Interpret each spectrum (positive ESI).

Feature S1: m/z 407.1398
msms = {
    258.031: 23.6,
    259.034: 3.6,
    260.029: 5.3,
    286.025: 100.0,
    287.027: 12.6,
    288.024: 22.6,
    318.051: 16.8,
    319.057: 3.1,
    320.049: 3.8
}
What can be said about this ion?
C20H23ClN2O5, seen as [M+H]+; assigned to Amlodipine metabolite M9, CCOC(=O)c1c(COCCN)nc(C)c(C(=O)OC)c1-c1ccccc1Cl. Much of the strong signal is not assigned to this ion. RT = 3.1 min

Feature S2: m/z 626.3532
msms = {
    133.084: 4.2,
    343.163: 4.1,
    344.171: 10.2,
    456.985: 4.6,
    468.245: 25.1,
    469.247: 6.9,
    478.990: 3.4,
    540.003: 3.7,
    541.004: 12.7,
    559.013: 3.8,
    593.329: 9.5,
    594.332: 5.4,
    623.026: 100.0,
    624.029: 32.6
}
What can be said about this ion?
Ion formula probably C30H53NNaO11+. Another ion of the same compound would help confirm this. Much of the strong signal is not assigned to this ion. RT = 2.9 min

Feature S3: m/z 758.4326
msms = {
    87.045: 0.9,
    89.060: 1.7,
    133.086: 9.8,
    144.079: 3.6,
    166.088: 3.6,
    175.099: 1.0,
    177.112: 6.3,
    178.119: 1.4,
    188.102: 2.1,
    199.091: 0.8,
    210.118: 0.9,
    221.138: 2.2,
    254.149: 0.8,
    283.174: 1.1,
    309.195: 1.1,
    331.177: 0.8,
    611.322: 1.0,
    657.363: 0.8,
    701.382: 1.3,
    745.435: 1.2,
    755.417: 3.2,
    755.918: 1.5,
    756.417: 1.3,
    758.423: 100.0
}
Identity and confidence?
Low-mass fragments fit 89.060 C4H9O2+, 87.045 C4H7O2+. Often a marker: 89.060 (polyethylene glycol unit); isomers are possible. Formula: undetermined. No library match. RT = 3.2 min

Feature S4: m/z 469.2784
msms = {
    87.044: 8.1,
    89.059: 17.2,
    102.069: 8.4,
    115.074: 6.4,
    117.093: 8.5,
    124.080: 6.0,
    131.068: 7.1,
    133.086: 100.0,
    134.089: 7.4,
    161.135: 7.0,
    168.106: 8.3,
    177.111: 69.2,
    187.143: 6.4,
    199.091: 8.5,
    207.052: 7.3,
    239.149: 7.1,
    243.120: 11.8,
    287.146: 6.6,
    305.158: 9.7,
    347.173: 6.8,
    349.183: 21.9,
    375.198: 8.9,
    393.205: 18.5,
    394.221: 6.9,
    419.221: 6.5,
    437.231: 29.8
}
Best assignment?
Low-mass fragments fit 89.059 C4H9O2+, 87.044 C4H7O2+. Often a marker: 89.059 (polyethylene glycol unit); isomers are possible. Formula: undetermined. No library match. RT = 3.0 min

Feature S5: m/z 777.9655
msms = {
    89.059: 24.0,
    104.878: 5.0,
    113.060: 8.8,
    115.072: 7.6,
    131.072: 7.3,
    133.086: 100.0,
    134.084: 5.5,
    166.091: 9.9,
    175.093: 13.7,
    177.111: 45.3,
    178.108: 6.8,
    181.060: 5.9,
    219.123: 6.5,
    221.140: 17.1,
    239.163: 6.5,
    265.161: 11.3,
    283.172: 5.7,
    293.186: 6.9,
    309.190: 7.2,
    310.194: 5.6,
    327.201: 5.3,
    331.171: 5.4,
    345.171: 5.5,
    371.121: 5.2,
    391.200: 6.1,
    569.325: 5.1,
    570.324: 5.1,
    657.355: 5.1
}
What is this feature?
Low-mass fragments fit 113.060 C6H9O2+, 89.059 C4H9O2+. Often a marker: 89.059 (polyethylene glycol unit); isomers are possible. Formula: undetermined. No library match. RT = 3.2 min

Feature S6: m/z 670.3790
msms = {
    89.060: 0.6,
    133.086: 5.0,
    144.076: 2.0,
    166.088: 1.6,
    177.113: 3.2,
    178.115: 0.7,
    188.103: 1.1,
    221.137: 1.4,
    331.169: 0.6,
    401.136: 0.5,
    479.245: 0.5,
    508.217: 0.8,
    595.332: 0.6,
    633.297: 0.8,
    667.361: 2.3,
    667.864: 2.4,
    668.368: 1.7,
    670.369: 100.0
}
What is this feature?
Low-mass fragments fit 144.076 C5H10N3O2+, 89.060 C4H9O2+. Formula: undetermined. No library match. RT = 3.0 min

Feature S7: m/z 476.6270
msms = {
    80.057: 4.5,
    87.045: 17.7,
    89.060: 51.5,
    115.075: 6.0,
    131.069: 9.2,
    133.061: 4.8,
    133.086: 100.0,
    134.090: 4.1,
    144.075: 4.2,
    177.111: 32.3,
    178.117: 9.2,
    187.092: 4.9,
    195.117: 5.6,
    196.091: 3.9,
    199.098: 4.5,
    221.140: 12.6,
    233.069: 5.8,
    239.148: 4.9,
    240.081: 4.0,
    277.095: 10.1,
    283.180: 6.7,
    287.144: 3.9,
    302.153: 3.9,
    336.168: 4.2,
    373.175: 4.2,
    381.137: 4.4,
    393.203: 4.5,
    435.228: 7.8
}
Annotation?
Low-mass fragments fit 133.086 C6H13O3+, 89.060 C4H9O2+, 87.045 C4H7O2+. Often a marker: 133.086 (polyethylene glycol unit), 89.060 (polyethylene glycol unit); isomers are possible. Formula: undetermined. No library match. RT = 3.1 min

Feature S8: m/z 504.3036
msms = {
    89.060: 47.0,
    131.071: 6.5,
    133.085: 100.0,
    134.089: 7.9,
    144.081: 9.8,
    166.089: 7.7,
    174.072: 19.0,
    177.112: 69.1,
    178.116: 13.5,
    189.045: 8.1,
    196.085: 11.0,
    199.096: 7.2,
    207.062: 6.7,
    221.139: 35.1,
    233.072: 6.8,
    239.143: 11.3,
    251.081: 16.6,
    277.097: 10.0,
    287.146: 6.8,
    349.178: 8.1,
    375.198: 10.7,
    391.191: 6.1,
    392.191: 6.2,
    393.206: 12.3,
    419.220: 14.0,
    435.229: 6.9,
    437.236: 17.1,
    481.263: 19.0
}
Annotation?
C21H46NO12+; most likely C21H42O12 as [M+NH4]+. No structure assigned. This scan alone may not settle the call. Estimated probability 0.78. RT = 3.2 min.
Possible structures for C21H42O12 [M+NH4]+ (probability): COC(=O)COCCOCCOCCOCCOCCOCCOCCOCCOCCO 25%; O=C(O)CCOCCOCCOCCOCCOCCOCCOCCOCCOCCO 21%; none of these 54%
Peaks: 239.143 = C17H19O+; 221.139 = C10H21O5+; 199.096 = C10H15O4+; 177.112 = C8H17O4+; 133.085 = C6H13O3+; 131.071 = C6H11O3+; 89.060 = C4H9O2+

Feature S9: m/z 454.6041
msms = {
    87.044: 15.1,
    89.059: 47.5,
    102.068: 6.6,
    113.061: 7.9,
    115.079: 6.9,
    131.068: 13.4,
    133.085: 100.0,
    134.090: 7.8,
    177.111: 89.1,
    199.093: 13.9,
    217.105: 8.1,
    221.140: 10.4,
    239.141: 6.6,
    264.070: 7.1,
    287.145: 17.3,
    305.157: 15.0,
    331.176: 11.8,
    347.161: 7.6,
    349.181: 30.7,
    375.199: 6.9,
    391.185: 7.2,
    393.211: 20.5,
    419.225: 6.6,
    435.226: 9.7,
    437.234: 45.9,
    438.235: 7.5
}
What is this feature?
Low-mass fragments fit 89.059 C4H9O2+, 87.044 C4H7O2+. Often a marker: 89.059 (polyethylene glycol unit); isomers are possible. Formula: undetermined. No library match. RT = 3.0 min

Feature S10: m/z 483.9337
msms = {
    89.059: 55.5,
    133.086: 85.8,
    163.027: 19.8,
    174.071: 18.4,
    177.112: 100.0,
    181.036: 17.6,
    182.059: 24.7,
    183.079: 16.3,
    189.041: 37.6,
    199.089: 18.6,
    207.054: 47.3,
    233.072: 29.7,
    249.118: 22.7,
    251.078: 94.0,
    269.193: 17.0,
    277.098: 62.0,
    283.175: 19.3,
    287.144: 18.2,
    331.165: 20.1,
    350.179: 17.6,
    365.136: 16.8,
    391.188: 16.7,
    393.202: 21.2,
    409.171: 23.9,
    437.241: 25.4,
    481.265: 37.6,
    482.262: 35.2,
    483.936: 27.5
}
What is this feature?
Low-mass fragments fit 133.086 C6H13O3+, 89.059 C4H9O2+. Often a marker: 133.086 (polyethylene glycol unit), 89.059 (polyethylene glycol unit); isomers are possible. Formula: undetermined. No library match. RT = 3.1 min

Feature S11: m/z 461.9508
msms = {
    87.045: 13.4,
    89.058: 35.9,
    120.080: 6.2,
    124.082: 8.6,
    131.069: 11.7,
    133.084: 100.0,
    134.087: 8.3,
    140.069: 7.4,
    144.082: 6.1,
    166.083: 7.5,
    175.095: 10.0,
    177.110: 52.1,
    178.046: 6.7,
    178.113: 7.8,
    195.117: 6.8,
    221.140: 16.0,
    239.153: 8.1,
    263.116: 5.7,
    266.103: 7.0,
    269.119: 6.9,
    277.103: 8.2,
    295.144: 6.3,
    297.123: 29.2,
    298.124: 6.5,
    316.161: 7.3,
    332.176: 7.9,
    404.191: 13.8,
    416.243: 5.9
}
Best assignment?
Low-mass fragments fit 144.082 C10H10N+, 87.045 C4H7O2+. Formula: undetermined. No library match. RT = 3.0 min

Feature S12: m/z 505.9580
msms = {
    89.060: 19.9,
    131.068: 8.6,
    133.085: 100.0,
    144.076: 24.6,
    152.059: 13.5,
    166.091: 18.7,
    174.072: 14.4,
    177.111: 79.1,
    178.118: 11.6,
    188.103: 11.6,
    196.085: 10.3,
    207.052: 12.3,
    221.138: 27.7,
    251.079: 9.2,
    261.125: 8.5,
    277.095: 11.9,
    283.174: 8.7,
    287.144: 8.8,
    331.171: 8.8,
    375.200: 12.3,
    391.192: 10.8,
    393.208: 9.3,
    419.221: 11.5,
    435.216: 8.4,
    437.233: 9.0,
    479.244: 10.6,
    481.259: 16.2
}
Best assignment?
Low-mass fragments fit 144.076 C5H10N3O2+, 89.060 C4H9O2+. Often a marker: 89.060 (polyethylene glycol unit); isomers are possible. Formula: undetermined. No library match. RT = 3.1 min

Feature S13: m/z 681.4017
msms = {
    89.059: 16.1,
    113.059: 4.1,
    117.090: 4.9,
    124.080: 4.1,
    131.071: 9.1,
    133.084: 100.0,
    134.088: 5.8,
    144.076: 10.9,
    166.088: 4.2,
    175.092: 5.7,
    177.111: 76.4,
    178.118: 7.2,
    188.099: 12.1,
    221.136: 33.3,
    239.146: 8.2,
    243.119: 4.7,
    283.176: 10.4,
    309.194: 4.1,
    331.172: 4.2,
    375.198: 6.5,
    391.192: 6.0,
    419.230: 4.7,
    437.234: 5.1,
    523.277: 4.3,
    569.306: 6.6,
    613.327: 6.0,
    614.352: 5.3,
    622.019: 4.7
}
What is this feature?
Low-mass fragments fit 144.076 C5H10N3O2+, 89.059 C4H9O2+. Often a marker: 89.059 (polyethylene glycol unit); isomers are possible. Formula: undetermined. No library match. RT = 3.0 min

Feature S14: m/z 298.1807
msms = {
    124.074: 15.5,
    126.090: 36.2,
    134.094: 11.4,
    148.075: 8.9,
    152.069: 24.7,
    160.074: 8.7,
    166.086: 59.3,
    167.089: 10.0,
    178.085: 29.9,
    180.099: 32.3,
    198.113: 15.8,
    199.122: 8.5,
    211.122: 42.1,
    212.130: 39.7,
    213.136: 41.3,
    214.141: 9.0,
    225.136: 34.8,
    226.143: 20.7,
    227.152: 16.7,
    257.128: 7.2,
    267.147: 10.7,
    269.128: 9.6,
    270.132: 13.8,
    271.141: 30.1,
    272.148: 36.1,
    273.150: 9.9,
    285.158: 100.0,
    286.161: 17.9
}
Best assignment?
Formula: undetermined. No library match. RT = 3.0 min

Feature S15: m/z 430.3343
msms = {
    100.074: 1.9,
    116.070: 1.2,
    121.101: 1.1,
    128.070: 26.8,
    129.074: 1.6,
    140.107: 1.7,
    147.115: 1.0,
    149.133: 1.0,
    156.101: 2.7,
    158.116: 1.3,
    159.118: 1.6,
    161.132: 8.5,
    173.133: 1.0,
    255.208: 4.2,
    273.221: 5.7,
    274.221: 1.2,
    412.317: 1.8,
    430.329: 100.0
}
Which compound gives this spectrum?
Candidate ion formulas, none certain: C27H44NO3+ 0.80. The first would be C27H43NO3 as [M+H]+. Assuming C27H44NO3+: peaks explained: 273.221 C19H29O+, 161.132 C12H17+, 159.118 C12H15+, 140.107 C8H14NO+, 128.070 C6H10NO2+, 121.101 C9H13+, 116.070 C5H10NO2+. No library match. RT = 3.0 min

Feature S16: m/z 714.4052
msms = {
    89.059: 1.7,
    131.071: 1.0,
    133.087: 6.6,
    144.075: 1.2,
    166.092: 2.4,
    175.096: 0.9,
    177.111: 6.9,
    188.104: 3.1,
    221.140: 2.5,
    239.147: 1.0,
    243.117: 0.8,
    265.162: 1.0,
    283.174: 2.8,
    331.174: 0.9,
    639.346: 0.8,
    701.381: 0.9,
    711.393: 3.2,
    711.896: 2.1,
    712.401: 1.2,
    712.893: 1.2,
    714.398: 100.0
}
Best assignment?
Low-mass fragments fit 133.087 C6H13O3+, 131.071 C6H11O3+. Often a marker: 133.087 (polyethylene glycol unit); isomers are possible. Formula: undetermined. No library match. RT = 3.1 min

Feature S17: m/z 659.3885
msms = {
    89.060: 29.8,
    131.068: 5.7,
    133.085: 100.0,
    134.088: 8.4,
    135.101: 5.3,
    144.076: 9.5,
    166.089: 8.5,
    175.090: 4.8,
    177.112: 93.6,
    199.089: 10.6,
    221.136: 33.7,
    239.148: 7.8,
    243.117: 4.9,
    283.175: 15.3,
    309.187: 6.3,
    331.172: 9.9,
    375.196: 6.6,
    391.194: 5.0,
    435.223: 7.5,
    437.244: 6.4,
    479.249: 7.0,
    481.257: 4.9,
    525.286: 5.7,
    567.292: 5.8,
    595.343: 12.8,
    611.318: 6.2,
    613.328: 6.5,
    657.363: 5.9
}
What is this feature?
Low-mass fragments fit 135.101 C6H15O3+, 89.060 C4H9O2+. Often a marker: 89.060 (polyethylene glycol unit); isomers are possible. Formula: undetermined. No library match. RT = 3.0 min

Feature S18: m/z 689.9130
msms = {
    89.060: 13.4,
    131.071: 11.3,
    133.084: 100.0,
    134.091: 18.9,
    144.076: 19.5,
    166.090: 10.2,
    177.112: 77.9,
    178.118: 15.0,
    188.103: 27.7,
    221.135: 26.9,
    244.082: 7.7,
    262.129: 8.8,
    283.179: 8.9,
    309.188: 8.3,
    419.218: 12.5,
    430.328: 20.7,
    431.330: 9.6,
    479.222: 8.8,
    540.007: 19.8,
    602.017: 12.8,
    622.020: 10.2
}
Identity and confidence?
Low-mass fragments fit 131.071 C6H11O3+, 89.060 C4H9O2+. Formula: undetermined. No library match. RT = 3.0 min

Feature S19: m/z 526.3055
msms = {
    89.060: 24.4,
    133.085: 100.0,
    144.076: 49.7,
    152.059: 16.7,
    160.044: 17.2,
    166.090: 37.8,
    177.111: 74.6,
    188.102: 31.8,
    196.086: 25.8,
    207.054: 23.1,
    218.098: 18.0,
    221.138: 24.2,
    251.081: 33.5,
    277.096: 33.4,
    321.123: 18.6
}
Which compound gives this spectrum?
Low-mass fragments fit 144.076 C5H10N3O2+, 89.060 C4H9O2+. Often a marker: 89.060 (polyethylene glycol unit); isomers are possible. Formula: undetermined. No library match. RT = 3.2 min

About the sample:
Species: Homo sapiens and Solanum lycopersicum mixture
Instrument: maXis
Study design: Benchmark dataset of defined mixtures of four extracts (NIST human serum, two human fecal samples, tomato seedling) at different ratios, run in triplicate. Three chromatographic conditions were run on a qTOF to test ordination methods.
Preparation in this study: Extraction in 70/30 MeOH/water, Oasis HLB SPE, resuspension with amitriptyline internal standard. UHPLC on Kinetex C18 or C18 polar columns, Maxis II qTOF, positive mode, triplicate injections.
Sample: extract: 70/30 methanol/water, SPE Oasis HLB; serum percent: 0; material: mixture of human serum (NIST SRM 1950), human fecal extracts and tomato seedling extract
Dataset: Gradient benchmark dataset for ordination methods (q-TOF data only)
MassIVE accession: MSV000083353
